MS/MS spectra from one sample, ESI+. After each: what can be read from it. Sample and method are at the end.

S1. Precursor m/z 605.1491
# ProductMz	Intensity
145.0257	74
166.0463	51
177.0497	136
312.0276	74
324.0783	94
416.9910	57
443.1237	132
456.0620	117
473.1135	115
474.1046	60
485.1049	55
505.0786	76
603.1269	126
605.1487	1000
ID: Ion formula probably C26H30NaO15+. This scan alone may not settle the call. (p = 0.74). RT 1.8 min.
Peaks: 145.0257: C7H6NaO2+ | 605.1487: C26H30NaO15+ (precursor)

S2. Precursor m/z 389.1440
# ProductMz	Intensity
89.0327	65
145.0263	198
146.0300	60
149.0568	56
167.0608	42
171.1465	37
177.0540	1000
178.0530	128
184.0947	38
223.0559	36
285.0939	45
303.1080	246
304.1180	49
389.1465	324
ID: Ion formula probably C15H26NaO10+. (p = 0.51). RT 1.7 min.
Peaks: 149.0568: C7H10NaO2+ | 177.0540: C10H9O3+ | 303.1080: C13H19O8+ loss of C2H7NaO2

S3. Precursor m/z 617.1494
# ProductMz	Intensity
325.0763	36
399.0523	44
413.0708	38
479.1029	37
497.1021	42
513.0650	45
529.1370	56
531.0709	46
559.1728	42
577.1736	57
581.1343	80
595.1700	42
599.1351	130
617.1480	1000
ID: Ion formula probably C27H30NaO15+. (p = 0.68). RT 1.8 min.
Peaks: 325.0763: C11H17O11+ | 529.1370: C26H25O12+ loss of CH5NaO3 | 599.1351: C27H28NaO14+ loss of H2O | 617.1480: C27H30NaO15+ (precursor)
Candidates for C27H30O15 [M+Na]+, with the chance of each: Vicenin 2, O=c1cc(-c2ccc(O)cc2)oc2c(C3OC(CO)C(O)C(O)C3O)c(O)c(C3OC(CO)C(O)C(O)C3O)c(O)c12 26% | none of these 74%

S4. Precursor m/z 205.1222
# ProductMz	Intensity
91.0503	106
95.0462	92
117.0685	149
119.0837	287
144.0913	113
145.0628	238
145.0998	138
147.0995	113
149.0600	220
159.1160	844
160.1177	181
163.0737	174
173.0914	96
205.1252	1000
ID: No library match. Candidate ion formulas, none certain: C13H17O2+ (score 0.92, explains 59%). If C13H17O2+: assigned ions: 163.0737 C10H11O2+, 159.1160 C12H15+, 149.0600 C9H9O2+, 145.0998 C11H13+, 145.0628 C10H9O+, 119.0837 C9H11+, 117.0685 C9H9+. Precursor loses C3H6 to 163.0737, CH2O2 to 159.1160, C4H8 to 149.0600, C2H4O2 to 145.0998. RT 1.8 min.

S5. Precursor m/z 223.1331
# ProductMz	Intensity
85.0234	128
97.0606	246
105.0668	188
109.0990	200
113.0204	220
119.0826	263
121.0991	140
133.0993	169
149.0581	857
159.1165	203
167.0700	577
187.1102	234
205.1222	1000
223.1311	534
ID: The ion is C13H19O3+. This scan alone may not settle the call. (p = 0.97). RT 1.8 min.
Peaks: 133.0993: C10H13+ loss of C3H6O3 | 149.0581: C9H9O2+ loss of C4H10O | 159.1165: C12H15+ loss of CH2O2 + H2O | 167.0700: C9H11O3+ loss of C4H8 | 187.1102: C13H15O+ loss of 2 H2O | 205.1222: C13H17O2+ loss of H2O | 223.1311: C13H19O3+ (precursor)
Candidates for C13H18O3 [M+H]+, with the chance of each: 6-(1-hydroxyethyl)-2,2-dimethyl-3,4-dihydrochromen-8-ol, CC(O)c1cc(O)c2c(c1)CCC(C)(C)O2 7% | 3-butylidene-6,7-dihydroxy-4,5,6,7-tetrahydroinden-1-one, CCCC=C1CC(=O)C2=C1CCC(O)C2O 6% | Heteroplexisolide E, CC(=O)CCC=C1CC(C=C(C)C)OC1=O 4% | none of these 83%

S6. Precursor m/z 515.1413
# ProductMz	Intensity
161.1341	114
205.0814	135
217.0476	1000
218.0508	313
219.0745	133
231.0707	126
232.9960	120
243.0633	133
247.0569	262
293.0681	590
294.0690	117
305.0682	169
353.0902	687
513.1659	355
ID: The ion is C22H27O14+. This scan alone may not settle the call. (p = 0.91). RT 1.9 min.
Peaks: 217.0476: C12H9O4+ | 231.0707: C6H15O9+ | 243.0633: C14H11O4+ | 247.0569: C13H11O5+ | 293.0681: C7H17O12+ | 305.0682: C8H17O12+

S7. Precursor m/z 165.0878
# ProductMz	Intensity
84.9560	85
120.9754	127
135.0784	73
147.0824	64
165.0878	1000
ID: The ion is C8H14NaO2+. This ion alone may not settle the call. RT 1.7 min.

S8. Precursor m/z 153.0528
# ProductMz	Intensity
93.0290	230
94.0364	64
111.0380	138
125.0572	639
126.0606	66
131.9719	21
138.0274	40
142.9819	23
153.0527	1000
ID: Ion formula probably C6H10NaO3+. This scan alone may not settle the call. (p = 0.72). RT 1.9 min.
Peaks: 125.0572: C5H10NaO2+ loss of CO | 153.0527: C6H10NaO3+ (precursor)

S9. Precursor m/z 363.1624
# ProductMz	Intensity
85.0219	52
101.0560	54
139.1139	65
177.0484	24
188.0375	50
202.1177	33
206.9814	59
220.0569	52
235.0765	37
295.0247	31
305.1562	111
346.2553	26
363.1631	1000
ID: Ion formula probably C15H24N4NaO5+. This ion alone may not settle the call. RT 1.7 min.

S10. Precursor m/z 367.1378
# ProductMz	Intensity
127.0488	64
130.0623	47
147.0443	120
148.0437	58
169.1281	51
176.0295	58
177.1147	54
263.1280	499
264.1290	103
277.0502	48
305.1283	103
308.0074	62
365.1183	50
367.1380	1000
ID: Likely formula C16H24O8 ([M+Na]+, ion C16H24NaO8+). This scan alone may not settle the call. (p = 0.92). RT 1.8 min.
Peaks: 147.0443: C9H7O2+ | 263.1280: C15H19O4+ | 367.1380: C16H24NaO8+ (precursor)

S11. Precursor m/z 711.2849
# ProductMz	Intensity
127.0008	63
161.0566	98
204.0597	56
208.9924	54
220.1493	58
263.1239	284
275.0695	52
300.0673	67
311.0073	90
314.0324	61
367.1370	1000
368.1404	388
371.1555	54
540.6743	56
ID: The ion is C32H48NaO16+. This scan alone may not settle the call. (p = 0.96). RT 1.8 min.
Peaks: 161.0566: C8H10NaO2+ | 208.9924: C5H5O9+ | 263.1239: C13H20NaO4+ | 371.1555: C14H27O11+

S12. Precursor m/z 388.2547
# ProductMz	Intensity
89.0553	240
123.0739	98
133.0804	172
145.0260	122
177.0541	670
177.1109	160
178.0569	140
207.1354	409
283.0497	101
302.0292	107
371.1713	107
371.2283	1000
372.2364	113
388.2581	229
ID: [M+NH4]+ of C16H34O9, probably Octaethylene glycol, OCCOCCOCCOCCOCCOCCOCCOCCO. Class: Organooxygen compounds. This scan alone may not settle the call. (p = 0.85). RT 1.8 min.
Peaks: 177.0541: C10H9O3+ | 177.1109: C8H17O4+ | 207.1354: C13H19O2+ | 371.2283: C16H35O9+ loss of NH3
Candidates for C16H34O9 [M+NH4]+, with the chance of each: Octaethylene glycol, OCCOCCOCCOCCOCCOCCOCCOCCO 85% | none of these 15%

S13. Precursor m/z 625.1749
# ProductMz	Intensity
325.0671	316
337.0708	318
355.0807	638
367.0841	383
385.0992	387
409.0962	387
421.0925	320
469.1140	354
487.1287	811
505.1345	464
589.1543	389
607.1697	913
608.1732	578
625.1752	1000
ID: The ion is C28H33O16+. (p = 1.00). RT 1.9 min.
Peaks: 325.0671: C18H13O6+ | 337.0708: C19H13O6+ | 355.0807: C19H15O7+ | 367.0841: C13H19O12+ | 385.0992: C13H21O13+ | 409.0962: C15H21O13+ | 421.0925: C16H21O13+ | 469.1140: C17H25O15+ | 487.1287: C17H27O16+ | 505.1345: C24H25O12+ | 589.1543: C28H29O14+ loss of 2 H2O | 625.1752: C28H33O16+ (precursor)

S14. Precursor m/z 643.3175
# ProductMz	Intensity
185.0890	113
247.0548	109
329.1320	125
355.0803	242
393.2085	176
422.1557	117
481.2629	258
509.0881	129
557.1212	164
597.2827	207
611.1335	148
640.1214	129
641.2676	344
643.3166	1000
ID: The ion is C26H52NaO16+. This ion alone may not settle the call. RT 2.0 min.

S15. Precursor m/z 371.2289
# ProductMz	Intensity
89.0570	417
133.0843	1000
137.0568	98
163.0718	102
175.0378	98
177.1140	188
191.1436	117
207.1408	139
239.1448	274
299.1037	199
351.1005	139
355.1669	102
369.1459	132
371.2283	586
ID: Ion formula probably C16H35O9+. This scan alone may not settle the call. RT 1.8 min.

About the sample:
Organism: Citrus sinensis
Mass spectrometer: maXis 4G
Extract: ethanol (100%)
Material: leaf
Dataset: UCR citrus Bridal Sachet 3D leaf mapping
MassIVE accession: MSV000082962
